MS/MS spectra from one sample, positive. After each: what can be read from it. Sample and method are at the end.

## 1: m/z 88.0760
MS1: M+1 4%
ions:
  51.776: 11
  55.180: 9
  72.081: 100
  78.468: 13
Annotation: Tentative composition C4H10NO+. This scan alone may not settle the call. Observed at 24.4 min. Energy setting: 35.

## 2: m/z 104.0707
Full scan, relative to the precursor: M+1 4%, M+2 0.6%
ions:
  57.034: 12  # C3H5O+ (CH5NO lost)
  58.066: 19  # C3H8N+ (CH2O2 lost)
  75.045: 7  # C3H7O2+ (CH3N lost)
  86.060: 99  # C4H8NO+ (H2O lost)
  104.071: 100  # C4H10NO2+ (precursor)
Annotation: Tentatively 3-aminoisobutanoic acid, CC(CN)C(=O)O (C4H9NO2, [M+H]+). Observed at 24.3 min. Energy setting: 35.
Structure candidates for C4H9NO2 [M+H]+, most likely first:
- 3-aminoisobutanoic acid, CC(CN)C(=O)O 62%
- not listed 38%

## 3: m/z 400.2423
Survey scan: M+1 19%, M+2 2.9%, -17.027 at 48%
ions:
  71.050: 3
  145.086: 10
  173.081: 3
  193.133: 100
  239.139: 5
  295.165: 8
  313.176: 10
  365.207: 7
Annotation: Formula candidates: C19H34N3O6+ 0.51. If right, neutral C19H33N3O6, [M+H]+. If C19H34N3O6+: fragment formulas: 365.207 C19H29N2O5+, 313.176 C15H25N2O5+, 295.165 C15H23N2O4+, 239.139 C12H19N2O3+, 193.133 C11H17N2O+, 145.086 C7H13O3+. Observed at 24.8 min. Energy setting: 35.

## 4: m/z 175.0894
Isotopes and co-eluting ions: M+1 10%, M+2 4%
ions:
  54.084: 4
  86.007: 6  # C3H4NS+ (C4H11NO lost)
  88.022: 91  # C3H6NS+ (C4H9NO lost)
  130.032: 100  # C5H8NOS+ (C2H7N lost)
  158.099: 6
  171.810: 6
Annotation: Tentatively N,N-dimethylmorpholine-4-carbothioamide, CN(C)C(=S)N1CCOCC1 (C7H14N2OS, [M+H]+). Observed at 24.6 min. Energy setting: 35.
Structure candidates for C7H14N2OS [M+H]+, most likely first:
- N,N-dimethylmorpholine-4-carbothioamide, CN(C)C(=S)N1CCOCC1 59%
- not listed 41%

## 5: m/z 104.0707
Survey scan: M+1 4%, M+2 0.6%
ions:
  57.034: 20  # C3H5O+ (CH5NO lost)
  58.066: 14  # C3H8N+ (CH2O2 lost)
  86.060: 93  # C4H8NO+ (H2O lost)
  91.930: 8
  104.071: 100  # C4H10NO2+ (precursor)
Annotation: Tentatively 3-aminoisobutanoic acid, CC(CN)C(=O)O (C4H9NO2, [M+H]+). Observed at 24.7 min. Energy setting: 35.
Structure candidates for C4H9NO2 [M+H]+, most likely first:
- 3-aminoisobutanoic acid, CC(CN)C(=O)O 62%
- not listed 38%

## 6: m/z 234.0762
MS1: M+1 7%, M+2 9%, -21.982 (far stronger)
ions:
  54.968: 2
  66.987: 3
  106.107: 3
  112.073: 19  # C4H11NNaO+
  144.993: 100  # C3H6NaO3S+ (C4H11NO lost)
  155.070: 7
  163.004: 6  # C3H8NaO4S+ (C4H9N lost)
  173.081: 11
  217.107: 13
  234.075: 34  # C7H17NNaO4S+ (precursor)
Annotation: Tentatively C[N+](C)(CCO)CCCS(=O)(=O)[O-] (C7H17NO4S, [M+Na]+). Class: Organic sulfonic acids and derivatives. Observed at 24.5 min. Energy setting: 35.
Structure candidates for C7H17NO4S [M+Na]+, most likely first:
- C[N+](C)(CCO)CCCS(=O)(=O)[O-] 59%
- not listed 41%

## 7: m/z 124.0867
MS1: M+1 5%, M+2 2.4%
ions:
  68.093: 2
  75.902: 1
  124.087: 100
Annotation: Composition C6H10N3+; not identified further. This scan alone may not settle the call. Observed at 24.7 min. Energy setting: 35.

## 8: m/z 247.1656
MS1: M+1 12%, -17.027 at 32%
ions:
  124.087: 100  # C6H10N3+
  124.123: 2
  148.086: 6  # C8H10N3+ (C4H9N3 lost)
  165.113: 5  # C8H13N4+ (C4H6N2 lost)
Annotation: Tentative composition C12H19N6+. Observed at 24.7 min. Energy setting: 35.

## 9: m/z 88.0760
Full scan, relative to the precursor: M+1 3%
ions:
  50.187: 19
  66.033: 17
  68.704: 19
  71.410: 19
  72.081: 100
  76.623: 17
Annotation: Tentative composition C4H10NO+. This scan alone may not settle the call. Observed at 24.8 min. Energy setting: 35.

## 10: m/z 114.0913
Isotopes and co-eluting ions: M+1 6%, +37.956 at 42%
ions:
  70.066: 100  # C4H8N+ (C2H4O lost)
  76.926: 20
  78.882: 21
  95.978: 22
  110.862: 27
Annotation: Likely formula C6H11NO ([M+H]+, ion C6H12NO+). Observed at 24.4 min. Energy setting: 35.
Structure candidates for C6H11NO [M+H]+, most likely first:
- 2,4,5-trimethyl-2,5-dihydro-1,3-oxazole, CC1=NC(C)OC1C 14%
- not listed 86%

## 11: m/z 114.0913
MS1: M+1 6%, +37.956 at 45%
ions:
  70.066: 100  # C4H8N+ (C2H4O lost)
  87.301: 16
  88.076: 31  # C4H10NO+ (C2H2 lost)
Annotation: Likely formula C6H11NO ([M+H]+, ion C6H12NO+). Observed at 24.8 min. Energy setting: 35.
Structure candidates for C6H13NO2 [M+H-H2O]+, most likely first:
- 4-(2-Hydroxyethyl)morpholine, OCCN1CCOCC1 16%
- not listed 84%

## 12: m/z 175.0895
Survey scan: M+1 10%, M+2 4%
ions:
  51.080: 3
  54.000: 3
  88.022: 95  # C3H6NS+ (C4H9NO lost)
  130.032: 100  # C5H8NOS+ (C2H7N lost)
  175.091: 5  # C7H15N2OS+ (precursor)
Annotation: Likely formula C7H14N2OS ([M+H]+, ion C7H15N2OS+). Observed at 24.2 min. Energy setting: 35.
Structure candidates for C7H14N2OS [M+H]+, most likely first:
- N,N-dimethylmorpholine-4-carbothioamide, CN(C)C(=S)N1CCOCC1 11%
- not listed 89%

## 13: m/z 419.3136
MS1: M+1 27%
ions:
  57.071: 16  # C4H9+
  71.086: 51  # C5H11+
  85.102: 31  # C6H13+
  115.914: 6
  149.023: 100  # C8H5O3+
  195.182: 8
  297.919: 5
  301.994: 6
Annotation: Likely formula C26H42O4 ([M+H]+, ion C26H43O4+). Class: Benzene and substituted derivatives. Observed at 24.4 min. Energy setting: 35.
Structure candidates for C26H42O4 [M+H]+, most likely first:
- Diisononyl phthalate, CC(C)CCCCCCOC(=O)c1ccccc1C(=O)OCCCCCCC(C)C 30%
- Bis(3,5,5-trimethylhexyl) phthalate, CC(CCOC(=O)c1ccccc1C(=O)OCCC(C)CC(C)(C)C)CC(C)(C)C 5%
- bis(2,4-dimethylheptyl) benzene-1,2-dicarboxylate, CCCC(C)CC(C)COC(=O)c1ccccc1C(=O)OCC(C)CC(C)CCC 3%
- not listed 62%

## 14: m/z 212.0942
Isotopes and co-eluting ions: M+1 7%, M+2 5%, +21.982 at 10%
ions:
  58.066: 1  # C3H8N+
  72.081: 2  # C4H10N+
  90.092: 7  # C4H12NO+
  123.011: 5  # C3H7O3S+ (C4H11NO lost)
  141.021: 1  # C3H9O4S+ (C4H9N lost)
  168.068: 4  # C5H14NO3S+ (C2H4O lost)
  212.095: 100  # C7H18NO4S+ (precursor)
Annotation: Composition C7H18NO4S+; not identified further. Class: Organic sulfonic acids and derivatives. Observed at 24.8 min. Energy setting: 35.
Structure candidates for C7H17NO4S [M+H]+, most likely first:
- C[N+](C)(CCO)CCCS(=O)(=O)[O-] 30%
- not listed 70%

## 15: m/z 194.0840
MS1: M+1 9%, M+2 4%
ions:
  51.942: 2
  54.999: 2
  71.073: 4
  72.081: 48  # C4H10N+
  123.011: 24  # C3H7O3S+ (C4H9N lost)
  133.974: 2
  135.043: 2
  135.116: 5
  141.021: 3
  147.080: 41
  148.111: 4
  159.052: 2
  194.084: 100  # C7H16NO3S+ (precursor)
Annotation: Likely formula C7H17NO4S ([M+H-H2O]+, ion C7H16NO3S+). This scan alone may not settle the call. Observed at 24.5 min. Energy setting: 35.
Structure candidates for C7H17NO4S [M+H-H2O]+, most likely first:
- 3-[2-hydroxypropyl(methyl)amino]propane-1-sulfonic acid, CC(O)CN(C)CCCS(=O)(=O)O 32%
- not listed 68%

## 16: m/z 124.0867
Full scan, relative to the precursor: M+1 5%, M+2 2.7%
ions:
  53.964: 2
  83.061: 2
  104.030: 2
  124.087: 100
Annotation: Tentative composition C6H10N3+. This scan alone may not settle the call. Observed at 24.3 min. Energy setting: 35.

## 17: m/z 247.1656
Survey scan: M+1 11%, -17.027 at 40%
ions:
  124.087: 100  # C6H10N3+
  148.087: 5  # C8H10N3+ (C4H9N3 lost)
  165.113: 4
  189.114: 3
Annotation: Tentative composition C12H19N6+. Observed at 24.3 min. Energy setting: 35.

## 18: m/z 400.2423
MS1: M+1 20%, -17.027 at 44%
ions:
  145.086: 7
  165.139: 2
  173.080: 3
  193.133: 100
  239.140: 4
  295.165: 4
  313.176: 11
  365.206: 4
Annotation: Formula candidates: C19H34N3O6+ 0.56. If right, neutral C19H33N3O6, [M+H]+. If C19H34N3O6+: fragments: 313.176 C15H25N2O5+, 295.165 C15H23N2O4+, 193.133 C11H17N2O+, 145.086 C7H13O3+. Observed at 24.4 min. Energy setting: 35.

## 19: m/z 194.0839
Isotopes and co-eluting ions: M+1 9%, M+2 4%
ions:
  59.897: 3
  71.073: 3
  72.081: 54  # C4H10N+
  116.138: 2
  123.011: 31  # C3H7O3S+ (C4H9N lost)
  135.117: 7
  141.021: 6
  147.080: 34
  148.112: 2
  194.084: 100  # C7H16NO3S+ (precursor)
Annotation: Likely formula C7H17NO4S ([M+H-H2O]+, ion C7H16NO3S+). This scan alone may not settle the call. Observed at 24.2 min. Energy setting: 35.
Structure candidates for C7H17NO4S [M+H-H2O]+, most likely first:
- 3-[2-hydroxypropyl(methyl)amino]propane-1-sulfonic acid, CC(O)CN(C)CCCS(=O)(=O)O 32%
- not listed 68%

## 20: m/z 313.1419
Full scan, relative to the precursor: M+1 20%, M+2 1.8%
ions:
  91.055: 100  # C7H7+
  148.112: 2
  149.023: 38  # C8H5O3+
  176.107: 3
  193.133: 9
  221.129: 3
  239.139: 3
Annotation: [M+H]+ of C19H20O4; probably Benzyl butyl phthalate, CCCCOC(=O)c1ccccc1C(=O)OCc1ccccc1 or a near isomer. Class: Benzene and substituted derivatives. Observed at 24.5 min. Energy setting: 35.
Structure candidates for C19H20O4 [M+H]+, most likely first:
- Benzyl butyl phthalate, CCCCOC(=O)c1ccccc1C(=O)OCc1ccccc1 86%
- not listed 14%

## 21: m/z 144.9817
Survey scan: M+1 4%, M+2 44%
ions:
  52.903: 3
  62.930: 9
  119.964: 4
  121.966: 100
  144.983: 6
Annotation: Likely inorganic or metal-containing ion. Observed at 24.8 min. Energy setting: 35.

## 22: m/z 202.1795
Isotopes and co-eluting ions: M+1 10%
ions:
  50.003: 2
  61.067: 3
  62.061: 8  # C2H8NO+
  97.117: 2
  102.091: 38  # C5H12NO+
  123.116: 4  # C9H15+ (C2H9NO2 lost)
  202.180: 100  # C11H24NO2+ (precursor)
Annotation: Likely 4-Hydroxy-1-(2-hydroxyethyl)-2,2,6,6-tetramethylpiperidine, CC1(C)CC(O)CC(C)(C)N1CCO (C11H23NO2, [M+H]+). Class: Piperidines. Observed at 24.5 min. Energy setting: 35.
Structure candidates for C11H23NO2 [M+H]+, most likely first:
- 4-Hydroxy-1-(2-hydroxyethyl)-2,2,6,6-tetramethylpiperidine, CC1(C)CC(O)CC(C)(C)N1CCO 77%
- 1-(2-hydroxyethyl)-2,2,5,6-tetramethylpiperidin-4-ol, CC1C(O)CC(C)(C)N(CCO)C1C 4%
- 1-(2-hydroxyethyl)-2,2,5,5-tetramethylpiperidin-4-ol, CC1(C)CN(CCO)C(C)(C)CC1O 4%
- not listed 15%

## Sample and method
Sample origin: Mus musculus
Acquired on: Thermo Q Exactive Orbitrap
Health: normal pregnancy (euglycemic)
Treatment: 13C-glucose infusion of dam for 3 hours
Genotype: wild type dam
Material: fetal brain
Time: embryonic day 15
Dataset: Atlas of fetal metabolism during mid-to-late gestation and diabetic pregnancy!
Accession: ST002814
